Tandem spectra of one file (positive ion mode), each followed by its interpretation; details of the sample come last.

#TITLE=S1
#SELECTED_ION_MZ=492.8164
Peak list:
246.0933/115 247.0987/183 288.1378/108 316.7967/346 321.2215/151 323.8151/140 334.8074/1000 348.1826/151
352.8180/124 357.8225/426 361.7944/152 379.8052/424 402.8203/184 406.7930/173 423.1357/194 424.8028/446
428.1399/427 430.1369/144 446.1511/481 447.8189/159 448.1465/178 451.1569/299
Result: Likely inorganic or metal-containing ion. Observed at 5.4 min.

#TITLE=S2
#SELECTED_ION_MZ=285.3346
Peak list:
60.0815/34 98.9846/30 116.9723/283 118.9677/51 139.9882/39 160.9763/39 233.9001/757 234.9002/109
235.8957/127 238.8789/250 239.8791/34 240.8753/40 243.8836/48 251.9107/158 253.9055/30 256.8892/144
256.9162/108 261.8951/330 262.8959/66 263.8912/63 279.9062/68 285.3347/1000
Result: Likely inorganic or metal-containing ion. Observed at 5.4 min.

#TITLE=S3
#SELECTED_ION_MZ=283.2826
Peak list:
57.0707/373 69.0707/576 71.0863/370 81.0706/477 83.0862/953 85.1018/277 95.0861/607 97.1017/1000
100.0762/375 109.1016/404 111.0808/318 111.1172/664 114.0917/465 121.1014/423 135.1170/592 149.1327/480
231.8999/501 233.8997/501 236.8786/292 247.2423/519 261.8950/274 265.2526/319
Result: Ion formula probably C18H36NO+. The selected precursor is its M+1 isotope peak. Observed at 5.4 min.

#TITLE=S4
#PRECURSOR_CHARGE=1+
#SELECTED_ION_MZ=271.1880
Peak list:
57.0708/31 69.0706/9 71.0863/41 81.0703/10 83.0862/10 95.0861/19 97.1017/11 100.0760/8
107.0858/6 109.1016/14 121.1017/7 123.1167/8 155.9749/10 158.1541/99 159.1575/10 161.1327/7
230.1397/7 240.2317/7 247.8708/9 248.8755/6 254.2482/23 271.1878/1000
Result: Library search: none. Formula: undetermined. Fragments with one fitting formula: 71.0863 C5H11+, 69.0706 C5H9+. Observed at 5.4 min.

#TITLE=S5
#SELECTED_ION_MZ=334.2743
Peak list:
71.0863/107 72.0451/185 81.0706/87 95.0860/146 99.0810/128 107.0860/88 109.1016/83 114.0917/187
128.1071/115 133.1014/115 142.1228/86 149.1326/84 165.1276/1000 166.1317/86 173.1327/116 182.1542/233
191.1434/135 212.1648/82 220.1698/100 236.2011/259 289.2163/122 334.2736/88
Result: Ion formula probably C21H36NO2+. A better scan would help confirm this. Observed at 5.5 min.
Peak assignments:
- 71.0863: C5H11+
- 72.0451: C3H6NO+
- 81.0706: C6H9+
- 95.0860: C7H11+
- 99.0810: C6H11O+
- 107.0860: C8H11+
- 109.1016: C8H13+
- 114.0917: C6H12NO+
- 128.1071: C7H14NO+
- 133.1014: C10H13+
- 142.1228: C8H16NO+
- 149.1326: C11H17+
- 165.1276: C11H17O+
- 173.1327: C13H17+
- 182.1542: C11H20NO+
- 191.1434: C13H19O+
- 212.1648: C12H22NO2+
- 220.1698: C14H22NO+
- 236.2011: C15H26NO+ (C6H10O lost)
- 289.2163: C19H29O2+ (C2H7N lost)
- 334.2736: C21H36NO2+ (precursor)

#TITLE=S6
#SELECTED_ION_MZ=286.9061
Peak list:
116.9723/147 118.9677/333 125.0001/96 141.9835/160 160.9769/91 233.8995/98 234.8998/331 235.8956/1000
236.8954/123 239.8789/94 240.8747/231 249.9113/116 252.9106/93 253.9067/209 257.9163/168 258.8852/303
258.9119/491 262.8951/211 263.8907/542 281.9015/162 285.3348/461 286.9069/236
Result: Likely inorganic or metal-containing ion. Observed at 5.5 min.

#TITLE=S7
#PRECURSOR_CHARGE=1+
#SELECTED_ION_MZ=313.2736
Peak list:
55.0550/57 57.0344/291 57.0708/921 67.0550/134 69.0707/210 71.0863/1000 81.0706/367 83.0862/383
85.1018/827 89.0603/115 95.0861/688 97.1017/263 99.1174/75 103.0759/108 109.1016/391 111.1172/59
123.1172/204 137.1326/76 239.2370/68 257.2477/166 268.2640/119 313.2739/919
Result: Probably MG 16:0, C19H38O4, as [M+H-H2O]+. Observed at 5.5 min.
Peak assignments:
- 55.0550: C4H7+
- 57.0344: C3H5O+
- 57.0708: C4H9+
- 67.0550: C5H7+
- 69.0707: C5H9+
- 71.0863: C5H11+
- 81.0706: C6H9+
- 83.0862: C6H11+
- 85.1018: C6H13+
- 95.0861: C7H11+
- 97.1017: C7H13+
- 99.1174: C7H15+
- 103.0759: C5H11O2+
- 109.1016: C8H13+
- 111.1172: C8H15+
- 123.1172: C9H15+
- 137.1326: C10H17+
- 239.2370: C16H31O+ (C3H6O2 lost)
- 257.2477: C16H33O2+ (C3H4O lost)
- 313.2739: C19H37O3+ (precursor)

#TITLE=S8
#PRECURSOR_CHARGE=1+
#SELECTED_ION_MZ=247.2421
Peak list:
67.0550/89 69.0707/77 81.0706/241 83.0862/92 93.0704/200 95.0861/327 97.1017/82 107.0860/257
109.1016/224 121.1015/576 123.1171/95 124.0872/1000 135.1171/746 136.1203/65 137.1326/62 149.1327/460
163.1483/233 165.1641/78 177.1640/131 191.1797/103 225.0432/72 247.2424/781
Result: The ion is C18H31+. Observed at 5.5 min.
Peak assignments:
- 67.0550: C5H7+
- 69.0707: C5H9+
- 81.0706: C6H9+
- 83.0862: C6H11+
- 93.0704: C7H9+
- 95.0861: C7H11+
- 97.1017: C7H13+
- 107.0860: C8H11+
- 109.1016: C8H13+
- 121.1015: C9H13+
- 123.1171: C9H15+
- 135.1171: C10H15+
- 137.1326: C10H17+
- 149.1327: C11H17+ (C7H14 lost)
- 163.1483: C12H19+ (C6H12 lost)
- 165.1641: C12H21+ (C6H10 lost)
- 177.1640: C13H21+ (C5H10 lost)
- 191.1797: C14H23+ (C4H8 lost)
- 247.2424: C18H31+ (precursor)

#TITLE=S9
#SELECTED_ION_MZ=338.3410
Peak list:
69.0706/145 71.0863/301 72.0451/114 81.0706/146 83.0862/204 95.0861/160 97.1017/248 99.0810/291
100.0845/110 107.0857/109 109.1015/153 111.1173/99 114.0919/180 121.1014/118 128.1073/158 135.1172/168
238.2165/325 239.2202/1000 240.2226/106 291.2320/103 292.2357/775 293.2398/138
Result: Ion formula probably C22H44NO+. Observed at 5.5 min.
Peak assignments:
- 69.0706: C5H9+
- 71.0863: C5H11+
- 72.0451: C3H6NO+
- 81.0706: C6H9+
- 83.0862: C6H11+
- 95.0861: C7H11+
- 97.1017: C7H13+
- 99.0810: C6H11O+
- 107.0857: C8H11+
- 109.1015: C8H13+
- 111.1173: C8H15+
- 114.0919: C6H12NO+
- 121.1014: C9H13+
- 128.1073: C7H14NO+
- 135.1172: C10H15+
- 238.2165: C15H28NO+

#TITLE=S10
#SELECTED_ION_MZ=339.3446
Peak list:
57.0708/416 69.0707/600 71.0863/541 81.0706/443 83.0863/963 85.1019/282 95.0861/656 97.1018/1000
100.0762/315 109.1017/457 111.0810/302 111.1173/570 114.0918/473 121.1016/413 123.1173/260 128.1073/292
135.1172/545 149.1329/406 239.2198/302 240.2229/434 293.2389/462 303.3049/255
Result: Probably FA 22:1 amide, C22H43NO, as [M+H]+. The selected precursor is its M+1 isotope peak. Observed at 5.5 min.

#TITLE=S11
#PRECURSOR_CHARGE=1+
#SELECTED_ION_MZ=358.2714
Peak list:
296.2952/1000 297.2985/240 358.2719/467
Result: Ion formula probably C21H37NNaO2+. This ion alone may not settle the call. Much of the strong signal is not assigned to this ion. Observed at 5.5 min.

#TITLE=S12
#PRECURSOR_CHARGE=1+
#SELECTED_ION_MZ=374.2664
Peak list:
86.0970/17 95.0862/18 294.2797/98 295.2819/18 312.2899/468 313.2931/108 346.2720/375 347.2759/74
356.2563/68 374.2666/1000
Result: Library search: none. Formula: undetermined. Losses from the precursor: H2O to 356.2563, CO to 346.2720. Observed at 5.5 min.

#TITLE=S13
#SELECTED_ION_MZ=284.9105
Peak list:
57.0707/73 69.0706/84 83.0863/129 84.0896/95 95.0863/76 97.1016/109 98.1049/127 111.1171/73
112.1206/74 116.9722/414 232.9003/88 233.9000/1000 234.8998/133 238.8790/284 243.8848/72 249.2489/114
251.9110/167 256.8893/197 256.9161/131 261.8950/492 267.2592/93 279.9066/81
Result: Likely inorganic or metal-containing ion. Observed at 5.5 min.

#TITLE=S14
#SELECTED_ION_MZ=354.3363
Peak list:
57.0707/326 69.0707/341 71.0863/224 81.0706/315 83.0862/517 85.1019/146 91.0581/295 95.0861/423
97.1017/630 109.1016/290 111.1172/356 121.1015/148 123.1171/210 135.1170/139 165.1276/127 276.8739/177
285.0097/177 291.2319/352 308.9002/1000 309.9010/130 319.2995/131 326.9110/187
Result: The ion is C22H44NO2+. Observed at 5.5 min.
Peak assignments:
- 57.0707: C4H9+
- 69.0707: C5H9+
- 71.0863: C5H11+
- 81.0706: C6H9+
- 83.0862: C6H11+
- 85.1019: C6H13+
- 95.0861: C7H11+
- 97.1017: C7H13+
- 109.1016: C8H13+
- 111.1172: C8H15+
- 121.1015: C9H13+
- 123.1171: C9H15+
- 135.1170: C10H15+
- 165.1276: C11H17O+
- 319.2995: C22H39O+ (H2O + NH3 lost)

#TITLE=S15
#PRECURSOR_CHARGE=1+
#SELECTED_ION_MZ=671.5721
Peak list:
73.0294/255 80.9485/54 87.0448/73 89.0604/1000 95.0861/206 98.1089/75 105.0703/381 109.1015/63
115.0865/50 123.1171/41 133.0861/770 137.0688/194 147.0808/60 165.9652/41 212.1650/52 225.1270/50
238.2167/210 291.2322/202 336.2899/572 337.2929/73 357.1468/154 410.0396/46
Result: Possibly a dimer of the ion at 336.2899. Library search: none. Formula: undetermined. Fragments with one fitting formula: 133.0861 C6H13O3+, 115.0865 C5H11N2O+, 109.1015 C8H13+, 105.0703 C8H9+, 95.0861 C7H11+, 89.0604 C4H9O2+, 87.0448 C4H7O2+. Observed at 5.5 min.

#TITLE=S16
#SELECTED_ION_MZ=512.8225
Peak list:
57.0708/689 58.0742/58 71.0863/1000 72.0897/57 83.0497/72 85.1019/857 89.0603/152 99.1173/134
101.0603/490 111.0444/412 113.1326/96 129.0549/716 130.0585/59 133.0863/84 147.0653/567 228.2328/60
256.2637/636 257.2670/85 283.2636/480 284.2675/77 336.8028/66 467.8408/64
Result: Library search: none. Formula: undetermined. Fragments with one fitting formula: 133.0863 C6H13O3+, 129.0549 C6H9O3+, 113.1326 C8H17+, 111.0444 C6H7O2+, 101.0603 C5H9O2+, 99.1173 C7H15+, 89.0603 C4H9O2+, 85.1019 C6H13+, 83.0497 C5H7O+, 71.0863 C5H11+. Observed at 5.5 min.

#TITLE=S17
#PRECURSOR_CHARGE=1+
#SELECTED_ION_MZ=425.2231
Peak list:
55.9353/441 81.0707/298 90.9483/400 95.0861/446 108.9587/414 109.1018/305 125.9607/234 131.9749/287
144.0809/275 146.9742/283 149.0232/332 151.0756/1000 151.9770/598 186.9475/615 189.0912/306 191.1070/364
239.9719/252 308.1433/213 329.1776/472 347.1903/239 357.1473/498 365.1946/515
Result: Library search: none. Formula: undetermined. Fragments with one fitting formula: 144.0809 C10H10N+, 109.1018 C8H13+, 95.0861 C7H11+, 81.0707 C6H9+. Observed at 5.5 min.

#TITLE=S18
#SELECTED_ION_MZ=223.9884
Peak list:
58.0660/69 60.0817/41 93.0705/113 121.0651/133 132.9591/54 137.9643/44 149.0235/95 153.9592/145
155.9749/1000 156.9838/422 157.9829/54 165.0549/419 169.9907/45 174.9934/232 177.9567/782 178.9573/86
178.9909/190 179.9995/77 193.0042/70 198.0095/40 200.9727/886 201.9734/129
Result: Likely inorganic or metal-containing ion. Observed at 5.5 min.

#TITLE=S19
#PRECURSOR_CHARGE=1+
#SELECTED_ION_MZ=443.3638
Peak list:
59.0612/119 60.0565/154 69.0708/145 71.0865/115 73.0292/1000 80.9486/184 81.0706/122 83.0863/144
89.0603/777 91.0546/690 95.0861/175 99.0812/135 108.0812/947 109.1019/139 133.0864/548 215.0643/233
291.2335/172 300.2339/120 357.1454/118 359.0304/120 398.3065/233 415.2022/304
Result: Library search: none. Formula: undetermined. Losses from the precursor: C2H7N to 398.3065. Fragments with one fitting formula: 133.0864 C6H13O3+, 109.1019 C8H13+, 108.0812 C7H10N+, 99.0812 C6H11O+, 95.0861 C7H11+, 91.0546 C7H7+, 89.0603 C4H9O2+, 83.0863 C6H11+, 81.0706 C6H9+, 73.0292 C3H5O2+, 69.0708 C5H9+, 59.0612 C2H7N2+. Observed at 5.6 min.

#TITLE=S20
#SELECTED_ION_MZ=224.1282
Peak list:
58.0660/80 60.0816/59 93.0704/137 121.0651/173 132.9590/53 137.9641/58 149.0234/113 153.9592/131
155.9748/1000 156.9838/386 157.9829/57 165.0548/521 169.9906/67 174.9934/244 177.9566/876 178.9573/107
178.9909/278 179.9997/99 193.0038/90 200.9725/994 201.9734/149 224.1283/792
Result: Ion formula probably C12H18NO3+. Much of the strong signal is not assigned to this ion. Observed at 5.6 min.

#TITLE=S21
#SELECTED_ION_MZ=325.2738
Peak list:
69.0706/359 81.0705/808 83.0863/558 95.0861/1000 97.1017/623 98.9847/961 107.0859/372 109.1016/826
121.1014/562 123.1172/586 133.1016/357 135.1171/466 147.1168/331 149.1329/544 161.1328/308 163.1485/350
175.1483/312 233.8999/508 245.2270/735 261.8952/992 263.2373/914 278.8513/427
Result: Tentatively the lipid FA 18:2 ester of ethylene glycol (C20H36O3, [M+H]+). Observed at 5.6 min.
Peak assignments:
- 69.0706: C5H9+
- 81.0705: C6H9+
- 83.0863: C6H11+
- 95.0861: C7H11+
- 97.1017: C7H13+
- 107.0859: C8H11+
- 109.1016: C8H13+
- 121.1014: C9H13+
- 123.1172: C9H15+
- 133.1016: C10H13+
- 135.1171: C10H15+
- 147.1168: C11H15+
- 149.1329: C11H17+
- 161.1328: C12H17+
- 163.1485: C12H19+
- 175.1483: C13H19+
- 245.2270: C18H29+ (C2H8O3 lost)
- 263.2373: C18H31O+ (C2H6O2 lost)

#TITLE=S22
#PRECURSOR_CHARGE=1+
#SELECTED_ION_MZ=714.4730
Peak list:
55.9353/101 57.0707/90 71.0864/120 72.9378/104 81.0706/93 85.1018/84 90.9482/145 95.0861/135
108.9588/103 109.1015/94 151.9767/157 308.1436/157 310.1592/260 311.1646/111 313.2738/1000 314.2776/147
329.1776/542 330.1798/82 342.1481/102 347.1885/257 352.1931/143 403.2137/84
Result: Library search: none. Ranked ion formulas (unconfirmed): C45H64NO6+, score 0.25. Fragments with one fitting formula: 109.1015 C8H13+, 95.0861 C7H11+, 85.1018 C6H13+, 81.0706 C6H9+, 71.0864 C5H11+, 57.0707 C4H9+. Observed at 5.6 min.

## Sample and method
Species: Mus musculus
MS platform: Q Exactive Plus
Sample: treatment: acetamiprid; material: cells; strain: Neuro-2a
Study: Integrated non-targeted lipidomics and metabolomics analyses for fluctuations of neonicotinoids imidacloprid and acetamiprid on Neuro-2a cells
